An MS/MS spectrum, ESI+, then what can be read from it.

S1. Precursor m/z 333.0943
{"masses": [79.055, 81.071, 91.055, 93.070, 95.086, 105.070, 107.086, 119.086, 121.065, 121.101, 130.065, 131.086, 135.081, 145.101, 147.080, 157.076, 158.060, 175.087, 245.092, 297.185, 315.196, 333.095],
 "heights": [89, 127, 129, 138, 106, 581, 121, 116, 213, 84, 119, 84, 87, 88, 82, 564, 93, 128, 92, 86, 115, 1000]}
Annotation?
Ion formula probably C15H18NaO7+. RT = 605 s.
Peaks:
  333.095 precursor
  147.080 C10H11O+
  145.101 C11H13+
  135.081 C9H11O+
  131.086 C10H11+
  121.101 C9H13+
  121.065 C8H9O+
  119.086 C9H11+
  107.086 C8H11+
  105.070 C8H9+
  95.086 C7H11+
  93.070 C7H9+
  91.055 C7H7+
  81.071 C6H9+
  79.055 C6H7+

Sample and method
The study covers: Fungi, Bacteria, Eukaryota
Study design: Ocean sediments from the Arctic and the Gulf of Maine were profiled by untargeted metabolomics. The runs are single environmental samples with no treatment groups.
Preparation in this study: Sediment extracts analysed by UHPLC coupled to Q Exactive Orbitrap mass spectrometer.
Material: ocean sediment
Method: UHPLC Q Exactive Orbitrap
Study: Ocean Sediments
Repository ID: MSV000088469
